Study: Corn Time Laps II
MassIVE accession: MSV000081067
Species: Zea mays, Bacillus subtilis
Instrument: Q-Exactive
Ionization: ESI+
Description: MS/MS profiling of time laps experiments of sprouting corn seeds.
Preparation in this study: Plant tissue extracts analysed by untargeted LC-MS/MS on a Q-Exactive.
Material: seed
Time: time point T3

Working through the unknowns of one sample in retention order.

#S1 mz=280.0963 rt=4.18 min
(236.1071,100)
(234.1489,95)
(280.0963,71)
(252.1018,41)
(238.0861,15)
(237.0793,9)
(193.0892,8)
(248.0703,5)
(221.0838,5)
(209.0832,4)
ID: Best ion formula, uncertain: C17H14NO3+.
Peak assignments: 236.1071 C16H14NO+ loss of CO2 | 238.0861 C15H12NO2+ loss of C2H2O | 248.0703 C16H10NO2+ loss of CH4O | 252.1018 C16H14NO2+ loss of CO | 280.0963 C17H14NO3+ (precursor)

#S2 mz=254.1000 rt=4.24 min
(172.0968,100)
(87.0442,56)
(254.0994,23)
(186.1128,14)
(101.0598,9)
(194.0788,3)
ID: Tentatively 2-[acetyl(2-acetyloxyethyl)amino]ethyl acetate, CC(=O)OCCN(CCOC(C)=O)C(C)=O (C10H17NO5, [M+Na]+). Likely class: Carboxylic acids and derivatives.
Candidates for C10H17NO5 [M+Na]+, with the chance of each: 2-[acetyl(2-acetyloxyethyl)amino]ethyl acetate, CC(=O)OCCN(CCOC(C)=O)C(C)=O 65% | not listed 35%
Peak assignments: 87.0442 C4H7O2+ | 101.0598 C5H9O2+ | 172.0968 C8H14NO3+ loss of C2H3NaO2 | 186.1128 C9H16NO3+ loss of CHNaO2 | 254.0994 C10H17NNaO5+ (precursor)

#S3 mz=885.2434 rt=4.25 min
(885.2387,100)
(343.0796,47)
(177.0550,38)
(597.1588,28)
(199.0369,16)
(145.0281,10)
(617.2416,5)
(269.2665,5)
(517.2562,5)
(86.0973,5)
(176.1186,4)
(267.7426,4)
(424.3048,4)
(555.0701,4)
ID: Tentatively COc1cc(C=CC(=O)OCC2OC(COC(C)=O)(OC3OC(COC(C)=O)C(O)C(OC(C)=O)C3OC(C)=O)C(OC(=O)C=Cc3ccc(O)c(OC)c3)C2O)ccc1O or a related isomer (C40H46O21, [M+Na]+). Likely class: Carboxylic acids and derivatives.
Candidates for C40H46O21 [M+Na]+, with the chance of each: COc1cc(C=CC(=O)OCC2OC(COC(C)=O)(OC3OC(COC(C)=O)C(OC(C)=O)C(O)C3OC(C)=O)C(OC(=O)C=Cc3ccc(O)c(OC)c3)C2O)ccc1O 30% | COc1cc(C=CC(=O)OCC2OC(COC(C)=O)(OC3OC(COC(C)=O)C(O)C(OC(C)=O)C3OC(C)=O)C(OC(=O)C=Cc3ccc(O)c(OC)c3)C2O)ccc1O 19% | COc1cc(C=CC(=O)OCC2OC(COC(C)=O)(OC3OC(COC(C)=O)C(OC(C)=O)C(OC(C)=O)C3O)C(OC(=O)C=Cc3ccc(O)c(OC)c3)C2O)ccc1O 12% | COc1cc(C=CC(=O)OCC2OC(CO)(OC3OC(COC(C)=O)C(OC(C)=O)C(OC(C)=O)C3OC(C)=O)C(OC(=O)C=Cc3ccc(O)c(OC)c3)C2O)ccc1O 6% | not listed 33%
Peak assignments: 145.0281 C9H5O2+ | 177.0550 C10H9O3+ | 199.0369 C10H8NaO3+ | 885.2387 C40H46NaO21+ (precursor)

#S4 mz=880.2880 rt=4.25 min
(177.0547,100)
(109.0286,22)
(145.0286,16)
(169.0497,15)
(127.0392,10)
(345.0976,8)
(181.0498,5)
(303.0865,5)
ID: Tentatively COc1cc(C=CC(=O)OCC2OC(COC(C)=O)(OC3OC(COC(C)=O)C(O)C(OC(C)=O)C3OC(C)=O)C(OC(=O)C=Cc3ccc(O)c(OC)c3)C2O)ccc1O or a related isomer (C40H46O21, [M+NH4]+). Likely class: Carboxylic acids and derivatives.
Candidates for C40H46O21 [M+NH4]+, with the chance of each: COc1cc(C=CC(=O)OCC2OC(COC(C)=O)(OC3OC(COC(C)=O)C(OC(C)=O)C(O)C3OC(C)=O)C(OC(=O)C=Cc3ccc(O)c(OC)c3)C2O)ccc1O 30% | COc1cc(C=CC(=O)OCC2OC(COC(C)=O)(OC3OC(COC(C)=O)C(O)C(OC(C)=O)C3OC(C)=O)C(OC(=O)C=Cc3ccc(O)c(OC)c3)C2O)ccc1O 19% | COc1cc(C=CC(=O)OCC2OC(COC(C)=O)(OC3OC(COC(C)=O)C(OC(C)=O)C(OC(C)=O)C3O)C(OC(=O)C=Cc3ccc(O)c(OC)c3)C2O)ccc1O 9% | not listed 42%
Peak assignments: 109.0286 C6H5O2+ | 127.0392 C6H7O3+ | 145.0286 C9H5O2+ | 169.0497 C8H9O4+ | 177.0547 C10H9O3+ | 181.0498 C9H9O4+ | 303.0865 C16H15O6+ | 345.0976 C18H17O7+

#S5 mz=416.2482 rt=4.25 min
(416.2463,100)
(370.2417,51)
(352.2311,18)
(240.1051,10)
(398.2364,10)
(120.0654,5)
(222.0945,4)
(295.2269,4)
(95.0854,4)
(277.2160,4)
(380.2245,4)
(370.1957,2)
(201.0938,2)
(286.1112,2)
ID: Best ion formula, uncertain: C21H38NO5S+.
Peak assignments: 95.0854 C7H11+ | 120.0654 C4H10NO3+ | 201.0938 C10H17O2S+ | 222.0945 C12H16NOS+ | 240.1051 C12H18NO2S+ | 277.2160 C18H29O2+ | 286.1112 C13H20NO4S+ | 295.2269 C18H31O3+ | 352.2311 C20H34NO2S+ loss of CH2O2 + H2O | 370.2417 C20H36NO3S+ loss of CH2O2 | 380.2245 C21H34NO3S+ loss of 2 H2O | 398.2364 C21H36NO4S+ loss of H2O | 416.2463 C21H38NO5S+ (precursor)

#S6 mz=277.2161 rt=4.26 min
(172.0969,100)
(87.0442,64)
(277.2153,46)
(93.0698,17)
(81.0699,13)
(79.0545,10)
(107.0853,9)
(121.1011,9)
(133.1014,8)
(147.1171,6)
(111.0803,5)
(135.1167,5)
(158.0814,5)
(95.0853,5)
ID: The ion is C18H29O2+. A better scan would help confirm this.

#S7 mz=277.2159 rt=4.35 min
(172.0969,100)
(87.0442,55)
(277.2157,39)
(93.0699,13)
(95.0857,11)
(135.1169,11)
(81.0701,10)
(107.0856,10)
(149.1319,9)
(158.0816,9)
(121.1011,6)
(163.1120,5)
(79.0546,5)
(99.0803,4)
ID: The ion is C18H29O2+. A better scan would help confirm this.
Peak assignments: 79.0546 C6H7+ | 81.0701 C6H9+ | 87.0442 C4H7O2+ | 93.0699 C7H9+ | 95.0857 C7H11+ | 99.0803 C6H11O+ | 107.0856 C8H11+ | 121.1011 C9H13+ | 135.1169 C10H15+ | 149.1319 C11H17+ | 163.1120 C11H15O+ | 277.2157 C18H29O2+ (precursor)

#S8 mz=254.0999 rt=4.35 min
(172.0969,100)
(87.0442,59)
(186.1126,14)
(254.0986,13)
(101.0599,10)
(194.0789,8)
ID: Tentatively 2-[acetyl(2-acetyloxyethyl)amino]ethyl acetate, CC(=O)OCCN(CCOC(C)=O)C(C)=O (C10H17NO5, [M+Na]+). Likely class: Carboxylic acids and derivatives.
Candidates for C10H17NO5 [M+Na]+, with the chance of each: 2-[acetyl(2-acetyloxyethyl)amino]ethyl acetate, CC(=O)OCCN(CCOC(C)=O)C(C)=O 65% | not listed 35%
Peak assignments: 87.0442 C4H7O2+ | 101.0599 C5H9O2+ | 172.0969 C8H14NO3+ loss of C2H3NaO2 | 186.1126 C9H16NO3+ loss of CHNaO2 | 194.0789 C8H13NNaO3+ loss of C2H4O2 | 254.0986 C10H17NNaO5+ (precursor)

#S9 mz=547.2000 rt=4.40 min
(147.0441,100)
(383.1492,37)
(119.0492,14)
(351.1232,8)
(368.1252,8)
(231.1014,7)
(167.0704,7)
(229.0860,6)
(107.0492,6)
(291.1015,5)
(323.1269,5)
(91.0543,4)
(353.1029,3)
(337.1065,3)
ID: C31H31O9+; most likely C31H30O9 as [M+H]+. No structure assigned.
Peak assignments: 107.0492 C7H7O+ | 119.0492 C8H7O+ | 147.0441 C9H7O2+ | 167.0704 C9H11O3+ | 229.0860 C14H13O3+ | 231.1014 C14H15O3+ | 291.1015 C19H15O3+ | 323.1269 C20H19O4+ | 351.1232 C21H19O5+ | 383.1492 C22H23O6+

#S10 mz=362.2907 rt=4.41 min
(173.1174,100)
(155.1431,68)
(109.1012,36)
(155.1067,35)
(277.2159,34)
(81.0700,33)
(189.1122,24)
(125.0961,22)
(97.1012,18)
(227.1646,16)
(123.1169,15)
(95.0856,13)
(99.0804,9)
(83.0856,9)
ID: A weak lead: FA 19:1;O3, C19H36O5, [M+NH4]+.
Peak assignments: 81.0700 C6H9+ | 83.0856 C6H11+ | 95.0856 C7H11+ | 97.1012 C7H13+ | 99.0804 C6H11O+ | 109.1012 C8H13+ | 123.1169 C9H15+ | 125.0961 C8H13O+ | 155.1067 C9H15O2+ | 155.1431 C10H19O+ | 173.1174 C9H17O3+ | 189.1122 C9H17O4+ | 277.2159 C18H29O2+ loss of CH11NO3

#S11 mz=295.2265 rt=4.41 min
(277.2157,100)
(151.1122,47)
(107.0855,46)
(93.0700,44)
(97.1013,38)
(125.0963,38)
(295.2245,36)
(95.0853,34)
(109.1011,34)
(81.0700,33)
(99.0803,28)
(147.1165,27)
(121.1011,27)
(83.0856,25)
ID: A weak lead: FA 18:3;O, C18H30O3, [M+H]+.
Peak assignments: 81.0700 C6H9+ | 83.0856 C6H11+ | 93.0700 C7H9+ | 95.0853 C7H11+ | 97.1013 C7H13+ | 99.0803 C6H11O+ | 107.0855 C8H11+ | 109.1011 C8H13+ | 121.1011 C9H13+ | 125.0963 C8H13O+ | 147.1165 C11H15+ | 151.1122 C10H15O+ | 277.2157 C18H29O2+ loss of H2O | 295.2245 C18H31O3+ (precursor)

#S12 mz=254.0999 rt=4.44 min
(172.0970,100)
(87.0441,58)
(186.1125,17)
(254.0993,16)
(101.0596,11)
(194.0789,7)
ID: Tentatively 2-[acetyl(2-acetyloxyethyl)amino]ethyl acetate, CC(=O)OCCN(CCOC(C)=O)C(C)=O (C10H17NO5, [M+Na]+). Likely class: Carboxylic acids and derivatives.
Candidates for C10H17NO5 [M+Na]+, with the chance of each: 2-[acetyl(2-acetyloxyethyl)amino]ethyl acetate, CC(=O)OCCN(CCOC(C)=O)C(C)=O 65% | not listed 35%
Peak assignments: 87.0441 C4H7O2+ | 101.0596 C5H9O2+ | 172.0970 C8H14NO3+ loss of C2H3NaO2 | 186.1125 C9H16NO3+ loss of CHNaO2 | 194.0789 C8H13NNaO3+ loss of C2H4O2 | 254.0993 C10H17NNaO5+ (precursor)

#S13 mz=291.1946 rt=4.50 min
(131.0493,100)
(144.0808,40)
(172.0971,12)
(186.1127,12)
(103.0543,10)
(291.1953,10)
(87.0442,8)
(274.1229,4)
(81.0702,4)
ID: Best ion formula, uncertain: C18H27O3+.
Candidates for C18H26O3 [M+H]+, with the chance of each: 2-methoxyoctyl (E)-3-phenylprop-2-enoate, CCCCCCC(COC(=O)C=Cc1ccccc1)OC 11% | 8-hydroxy-1-methoxyheptadec-9-en-4,6-diyn-3-one, CCCCCCCC=CC(O)C#CC#CC(=O)CCOC 5% | 4-methoxyoctyl 3-phenylprop-2-enoate, CCCCC(CCCOC(=O)C=Cc1ccccc1)OC 5% | 8-methoxyoctyl 3-phenylprop-2-enoate, COCCCCCCCCOC(=O)C=Cc1ccccc1 4% | not listed 75%
Peak assignments: 87.0442 C4H7O2+ | 103.0543 C8H7+ | 131.0493 C9H7O+ | 291.1953 C18H27O3+ (precursor)

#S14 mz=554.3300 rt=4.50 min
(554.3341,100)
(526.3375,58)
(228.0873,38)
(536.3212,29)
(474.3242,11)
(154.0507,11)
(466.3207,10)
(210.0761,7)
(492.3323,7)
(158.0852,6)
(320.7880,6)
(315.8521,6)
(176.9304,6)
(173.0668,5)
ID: Best ion formula, uncertain: C29H48NO9+.
Peak assignments: 154.0507 C7H8NO3+ | 210.0761 C10H12NO4+ | 228.0873 C10H14NO5+ | 474.3242 C28H44NO5+ loss of CH4O4 | 492.3323 C28H46NO6+ loss of CH2O3 | 526.3375 C28H48NO8+ loss of CO | 536.3212 C29H46NO8+ loss of H2O | 554.3341 C29H48NO9+ (precursor)

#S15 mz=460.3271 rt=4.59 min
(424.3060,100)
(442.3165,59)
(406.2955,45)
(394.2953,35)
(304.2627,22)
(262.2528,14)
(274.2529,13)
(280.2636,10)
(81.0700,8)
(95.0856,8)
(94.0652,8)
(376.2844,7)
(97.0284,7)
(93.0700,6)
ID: C24H46NO7+; most likely C24H45NO7 as [M+H]+. No structure assigned.
Peak assignments: 81.0700 C6H9+ | 93.0700 C7H9+ | 94.0652 C6H8N+ | 95.0856 C7H11+ | 97.0284 C5H5O2+ | 262.2528 C18H32N+ | 280.2636 C18H34NO+ | 376.2844 C23H38NO3+ loss of CH8O4 | 394.2953 C23H40NO4+ loss of CH6O3 | 406.2955 C24H40NO4+ loss of 3 H2O | 424.3060 C24H42NO5+ loss of 2 H2O | 442.3165 C24H44NO6+ loss of H2O

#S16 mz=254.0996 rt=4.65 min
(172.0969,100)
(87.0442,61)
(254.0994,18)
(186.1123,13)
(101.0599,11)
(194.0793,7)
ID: Tentatively 2-[acetyl(2-acetyloxyethyl)amino]ethyl acetate, CC(=O)OCCN(CCOC(C)=O)C(C)=O (C10H17NO5, [M+Na]+). Likely class: Carboxylic acids and derivatives.
Candidates for C10H17NO5 [M+Na]+, with the chance of each: 2-[acetyl(2-acetyloxyethyl)amino]ethyl acetate, CC(=O)OCCN(CCOC(C)=O)C(C)=O 65% | not listed 35%
Peak assignments: 87.0442 C4H7O2+ | 101.0599 C5H9O2+ | 172.0969 C8H14NO3+ loss of C2H3NaO2 | 186.1123 C9H16NO3+ loss of CHNaO2 | 194.0793 C8H13NNaO3+ loss of C2H4O2 | 254.0994 C10H17NNaO5+ (precursor)

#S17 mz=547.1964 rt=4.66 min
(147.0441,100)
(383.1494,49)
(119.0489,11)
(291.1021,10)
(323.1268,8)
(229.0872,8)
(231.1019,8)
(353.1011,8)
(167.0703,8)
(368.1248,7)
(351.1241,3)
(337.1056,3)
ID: C31H31O9+; most likely C31H30O9 as [M+H]+. No structure assigned.
Peak assignments: 119.0489 C8H7O+ | 147.0441 C9H7O2+ | 167.0703 C9H11O3+ | 229.0872 C14H13O3+ | 231.1019 C14H15O3+ | 291.1021 C19H15O3+ | 323.1268 C20H19O4+ | 353.1011 C20H17O6+ | 383.1494 C22H23O6+

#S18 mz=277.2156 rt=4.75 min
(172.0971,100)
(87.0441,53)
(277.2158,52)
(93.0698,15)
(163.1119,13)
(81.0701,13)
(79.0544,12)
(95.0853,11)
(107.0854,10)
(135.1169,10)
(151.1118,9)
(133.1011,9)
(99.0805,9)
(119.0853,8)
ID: The ion is C18H29O2+. A better scan would help confirm this.
Peak assignments: 79.0544 C6H7+ | 81.0701 C6H9+ | 87.0441 C4H7O2+ | 93.0698 C7H9+ | 95.0853 C7H11+ | 99.0805 C6H11O+ | 107.0854 C8H11+ | 119.0853 C9H11+ | 133.1011 C10H13+ | 135.1169 C10H15+ | 151.1118 C10H15O+ | 163.1119 C11H15O+ | 277.2158 C18H29O2+ (precursor)

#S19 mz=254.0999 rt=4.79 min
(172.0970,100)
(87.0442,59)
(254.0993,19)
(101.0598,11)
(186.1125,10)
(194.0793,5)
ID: Tentatively 2-[acetyl(2-acetyloxyethyl)amino]ethyl acetate, CC(=O)OCCN(CCOC(C)=O)C(C)=O (C10H17NO5, [M+Na]+). Likely class: Carboxylic acids and derivatives.
Candidates for C10H17NO5 [M+Na]+, with the chance of each: 2-[acetyl(2-acetyloxyethyl)amino]ethyl acetate, CC(=O)OCCN(CCOC(C)=O)C(C)=O 65% | not listed 35%
Peak assignments: 87.0442 C4H7O2+ | 101.0598 C5H9O2+ | 172.0970 C8H14NO3+ loss of C2H3NaO2 | 186.1125 C9H16NO3+ loss of CHNaO2 | 194.0793 C8H13NNaO3+ loss of C2H4O2 | 254.0993 C10H17NNaO5+ (precursor)

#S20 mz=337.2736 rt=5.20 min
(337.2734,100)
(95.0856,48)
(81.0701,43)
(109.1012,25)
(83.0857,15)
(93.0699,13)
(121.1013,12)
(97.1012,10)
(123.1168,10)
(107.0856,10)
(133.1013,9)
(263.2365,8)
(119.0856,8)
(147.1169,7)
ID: A weak lead: MG 18:2, C21H38O4, [M+H-H2O]+.
Peak assignments: 81.0701 C6H9+ | 83.0857 C6H11+ | 93.0699 C7H9+ | 95.0856 C7H11+ | 97.1012 C7H13+ | 107.0856 C8H11+ | 109.1012 C8H13+ | 119.0856 C9H11+ | 121.1013 C9H13+ | 123.1168 C9H15+ | 133.1013 C10H13+ | 147.1169 C11H15+ | 263.2365 C18H31O+ loss of C3H6O2 | 337.2734 C21H37O3+ (precursor)

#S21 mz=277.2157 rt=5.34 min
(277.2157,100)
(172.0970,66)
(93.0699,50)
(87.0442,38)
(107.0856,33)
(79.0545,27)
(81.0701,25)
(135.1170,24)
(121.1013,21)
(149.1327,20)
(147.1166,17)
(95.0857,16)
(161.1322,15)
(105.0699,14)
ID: The ion is C18H29O2+.
Peak assignments: 79.0545 C6H7+ | 81.0701 C6H9+ | 87.0442 C4H7O2+ | 93.0699 C7H9+ | 95.0857 C7H11+ | 105.0699 C8H9+ | 107.0856 C8H11+ | 121.1013 C9H13+ | 135.1170 C10H15+ | 147.1166 C11H15+ | 149.1327 C11H17+ | 161.1322 C12H17+ | 277.2157 C18H29O2+ (precursor)

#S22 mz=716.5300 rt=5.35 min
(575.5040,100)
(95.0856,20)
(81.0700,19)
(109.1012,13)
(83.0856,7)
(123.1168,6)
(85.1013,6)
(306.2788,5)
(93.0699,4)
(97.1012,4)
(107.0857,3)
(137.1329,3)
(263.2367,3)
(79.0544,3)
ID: Low-mass fragments fit 123.1168 C9H15+, 109.1012 C8H13+, 95.0856 C7H11+, 85.1013 C6H13+, 83.0856 C6H11+, 81.0700 C6H9+. Candidate ion formulas, none certain: C39H74NO10+ (score 0.32, explains 100%). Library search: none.

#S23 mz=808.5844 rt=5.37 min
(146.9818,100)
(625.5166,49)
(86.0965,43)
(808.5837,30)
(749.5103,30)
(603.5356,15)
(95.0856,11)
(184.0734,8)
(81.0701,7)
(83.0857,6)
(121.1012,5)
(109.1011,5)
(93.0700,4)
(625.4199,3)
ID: C44H84NNaO8P+; most likely C44H84NO8P as [M+Na]+. No structure assigned.
Peak assignments: 81.0701 C6H9+ | 83.0857 C6H11+ | 86.0965 C5H12N+ | 95.0856 C7H11+ | 109.1011 C8H13+ | 121.1012 C9H13+ | 146.9818 C2H5NaO4P+ | 749.5103 C41H75NaO8P+ loss of C3H9N | 808.5837 C44H84NNaO8P+ (precursor)

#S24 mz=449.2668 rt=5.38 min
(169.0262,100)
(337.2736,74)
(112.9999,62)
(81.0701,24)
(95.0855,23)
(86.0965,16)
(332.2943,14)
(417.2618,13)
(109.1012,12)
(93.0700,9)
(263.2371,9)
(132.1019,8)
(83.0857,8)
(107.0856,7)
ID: Low-mass fragments fit 109.1012 C8H13+, 107.0856 C8H11+, 95.0855 C7H11+, 93.0700 C7H9+, 86.0965 C5H12N+, 83.0857 C6H11+, 81.0701 C6H9+. Formula: undetermined. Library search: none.

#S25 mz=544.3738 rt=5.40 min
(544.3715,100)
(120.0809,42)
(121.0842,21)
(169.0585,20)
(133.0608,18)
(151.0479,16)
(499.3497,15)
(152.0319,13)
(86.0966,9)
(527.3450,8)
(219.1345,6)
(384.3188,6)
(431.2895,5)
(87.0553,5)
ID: C29H51N3NaO5+; most likely C29H51N3O5 as [M+Na]+. No structure assigned. Another ion of the same compound would help confirm this.
Peak assignments: 86.0966 C5H12N+ | 87.0553 C3H7N2O+ | 120.0809 C8H10N+ | 133.0608 C4H9N2O3+ | 151.0479 C5H8N2NaO2+ | 152.0319 C5H7NNaO3+ | 169.0585 C5H10N2NaO3+ | 384.3188 C19H43N3NaO3+ | 499.3497 C28H48N2NaO4+ loss of CH3NO | 527.3450 C29H48N2NaO5+ loss of NH3 | 544.3715 C29H51N3NaO5+ (precursor)

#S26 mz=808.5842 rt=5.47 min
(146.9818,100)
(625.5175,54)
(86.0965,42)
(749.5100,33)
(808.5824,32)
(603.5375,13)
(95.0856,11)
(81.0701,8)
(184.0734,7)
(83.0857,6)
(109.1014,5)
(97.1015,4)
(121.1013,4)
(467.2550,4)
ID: C44H84NNaO8P+; most likely C44H84NO8P as [M+Na]+. No structure assigned.
Peak assignments: 81.0701 C6H9+ | 83.0857 C6H11+ | 86.0965 C5H12N+ | 95.0856 C7H11+ | 97.1015 C7H13+ | 109.1014 C8H13+ | 121.1013 C9H13+ | 146.9818 C2H5NaO4P+ | 749.5100 C41H75NaO8P+ loss of C3H9N | 808.5824 C44H84NNaO8P+ (precursor)

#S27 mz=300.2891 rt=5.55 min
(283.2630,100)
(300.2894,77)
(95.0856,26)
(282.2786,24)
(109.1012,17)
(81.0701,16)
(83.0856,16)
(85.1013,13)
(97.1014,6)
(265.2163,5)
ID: [M+H]+ of C18H37NO2; probably Palmitoylethanolamide, CCCCCCCCCCCCCCCC(=O)NCCO or a near isomer.
Candidates for C18H37NO2 [M+H]+, with the chance of each: Palmitoylethanolamide, CCCCCCCCCCCCCCCC(=O)NCCO 76% | 2-aminoethyl hexadecanoate, CCCCCCCCCCCCCCCC(=O)OCCN 4% | not listed 20%
Peak assignments: 81.0701 C6H9+ | 83.0856 C6H11+ | 85.1013 C6H13+ | 95.0856 C7H11+ | 97.1014 C7H13+ | 109.1012 C8H13+ | 282.2786 C18H36NO+ loss of H2O | 283.2630 C18H35O2+ loss of NH3 | 300.2894 C18H38NO2+ (precursor)

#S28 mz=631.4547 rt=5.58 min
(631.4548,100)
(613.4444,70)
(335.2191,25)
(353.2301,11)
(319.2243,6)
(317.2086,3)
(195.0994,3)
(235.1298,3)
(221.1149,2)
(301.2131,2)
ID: C36H64NaO7+; most likely C36H64O7 as [M+Na]+. No structure assigned. Likely class: Fatty Acyls.
Peak assignments: 195.0994 C9H16NaO3+ | 317.2086 C18H30NaO3+ | 319.2243 C18H32NaO3+ | 335.2191 C18H32NaO4+ | 613.4444 C36H62NaO6+ loss of H2O | 631.4548 C36H64NaO7+ (precursor)

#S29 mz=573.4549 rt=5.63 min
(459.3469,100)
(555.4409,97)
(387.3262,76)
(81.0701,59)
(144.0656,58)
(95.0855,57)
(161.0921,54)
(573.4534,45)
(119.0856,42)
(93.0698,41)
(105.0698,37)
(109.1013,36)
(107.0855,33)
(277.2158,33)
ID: Low-mass fragments fit 144.0656 C6H10NO3+, 119.0856 C9H11+, 109.1013 C8H13+, 107.0855 C8H11+, 105.0698 C8H9+, 95.0855 C7H11+, 93.0698 C7H9+, 81.0701 C6H9+. Formula: undetermined. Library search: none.
